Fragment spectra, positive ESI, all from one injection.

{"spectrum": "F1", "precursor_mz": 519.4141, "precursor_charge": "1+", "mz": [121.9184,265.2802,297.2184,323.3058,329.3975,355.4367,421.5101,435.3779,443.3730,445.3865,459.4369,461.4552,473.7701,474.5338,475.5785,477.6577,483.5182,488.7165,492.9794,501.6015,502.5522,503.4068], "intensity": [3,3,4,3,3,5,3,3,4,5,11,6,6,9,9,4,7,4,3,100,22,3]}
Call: Ion formula probably C31H55N2O4+. A better scan would help confirm this. Some main peaks are unassigned, so the spectrum may be mixed. RT = 49.5 min

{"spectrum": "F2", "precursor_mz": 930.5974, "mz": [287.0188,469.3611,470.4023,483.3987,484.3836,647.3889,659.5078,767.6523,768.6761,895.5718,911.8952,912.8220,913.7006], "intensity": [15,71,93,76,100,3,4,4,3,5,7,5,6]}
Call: Tentatively the lipid PI 40:6 (C49H83O13P, [M+NH4]+). The selected precursor is its M+2 isotope peak. RT = 49.4 min

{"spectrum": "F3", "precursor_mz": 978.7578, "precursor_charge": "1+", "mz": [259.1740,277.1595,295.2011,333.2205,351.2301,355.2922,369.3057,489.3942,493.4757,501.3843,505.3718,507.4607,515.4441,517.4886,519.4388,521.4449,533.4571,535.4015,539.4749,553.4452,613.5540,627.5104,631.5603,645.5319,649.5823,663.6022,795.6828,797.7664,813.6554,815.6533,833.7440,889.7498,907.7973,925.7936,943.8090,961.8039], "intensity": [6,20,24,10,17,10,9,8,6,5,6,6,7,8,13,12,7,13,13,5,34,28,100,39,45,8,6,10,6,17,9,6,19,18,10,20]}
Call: Ion formula probably C57H104NO11+. A better scan would help confirm this. RT = 49.4 min

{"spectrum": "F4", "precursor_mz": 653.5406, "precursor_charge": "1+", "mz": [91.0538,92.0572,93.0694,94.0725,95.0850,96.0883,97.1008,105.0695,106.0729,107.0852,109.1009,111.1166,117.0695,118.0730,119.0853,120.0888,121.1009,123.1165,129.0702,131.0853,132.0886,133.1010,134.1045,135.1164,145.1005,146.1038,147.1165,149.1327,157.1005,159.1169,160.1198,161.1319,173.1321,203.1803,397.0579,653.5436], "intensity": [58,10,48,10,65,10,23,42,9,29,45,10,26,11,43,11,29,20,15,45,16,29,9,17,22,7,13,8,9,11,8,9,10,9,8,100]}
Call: Fragments with one fitting formula: 173.1321 C13H17+, 161.1319 C12H17+, 159.1169 C12H15+, 157.1005 C12H13+, 149.1327 C11H17+, 147.1165 C11H15+, 145.1005 C11H13+, 135.1164 C10H15+, 133.1010 C10H13+, 131.0853 C10H11+, 129.0702 C10H9+, 123.1165 C9H15+, 121.1009 C9H13+, 119.0853 C9H11+, 117.0695 C9H9+, 111.1166 C8H15+, 109.1009 C8H13+, 107.0852 C8H11+, 105.0695 C8H9+, 97.1008 C7H13+, 95.0850 C7H11+, 93.0694 C7H9+, 91.0538 C7H7+. Possible markers: 91.0538 (benzyl or tropylium). RT = 49.3 min

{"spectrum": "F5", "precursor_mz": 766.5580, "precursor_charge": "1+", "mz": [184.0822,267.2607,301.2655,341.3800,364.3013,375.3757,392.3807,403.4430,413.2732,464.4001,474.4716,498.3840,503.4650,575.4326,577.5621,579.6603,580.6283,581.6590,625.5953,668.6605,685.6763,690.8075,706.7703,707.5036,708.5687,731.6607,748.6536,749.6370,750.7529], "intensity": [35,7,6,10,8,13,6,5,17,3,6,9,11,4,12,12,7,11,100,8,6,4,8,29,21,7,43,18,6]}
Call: Ion formula probably C40H81NO10P+. RT = 49.4 min

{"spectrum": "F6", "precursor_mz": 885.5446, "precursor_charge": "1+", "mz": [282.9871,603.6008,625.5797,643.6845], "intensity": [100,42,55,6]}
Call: Ion formula probably C45H83NaO13P+. A better scan would help confirm this. RT = 49.3 min

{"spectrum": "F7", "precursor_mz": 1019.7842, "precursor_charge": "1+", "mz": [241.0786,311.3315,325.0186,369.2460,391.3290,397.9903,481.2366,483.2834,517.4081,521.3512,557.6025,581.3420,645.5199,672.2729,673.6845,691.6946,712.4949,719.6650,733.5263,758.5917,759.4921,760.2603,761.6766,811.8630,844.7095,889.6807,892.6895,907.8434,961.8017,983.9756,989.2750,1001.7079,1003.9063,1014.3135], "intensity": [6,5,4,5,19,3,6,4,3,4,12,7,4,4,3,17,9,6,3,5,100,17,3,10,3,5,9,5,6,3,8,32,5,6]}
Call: Ion formula probably C59H107N2O11+. This ion alone may not settle the call. Some main peaks are unassigned, so the spectrum may be mixed. RT = 49.5 min

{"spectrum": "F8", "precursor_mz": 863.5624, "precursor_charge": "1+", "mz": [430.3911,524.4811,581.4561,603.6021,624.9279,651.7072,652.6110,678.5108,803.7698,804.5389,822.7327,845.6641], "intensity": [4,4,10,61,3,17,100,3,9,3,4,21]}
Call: Ion formula probably C45H84O13P+. A better scan would help confirm this. Some main peaks are unassigned, so the spectrum may be mixed. RT = 49.3 min

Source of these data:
Organism or sample type: Homo sapiens
Mass spectrometer: LTQ Orbitrap Velos
Treatment: icMERS-CoV infection
Time: 0 hours
Method: lipidomics, positive mode
Material: Calu-3 2B4 cells
Title: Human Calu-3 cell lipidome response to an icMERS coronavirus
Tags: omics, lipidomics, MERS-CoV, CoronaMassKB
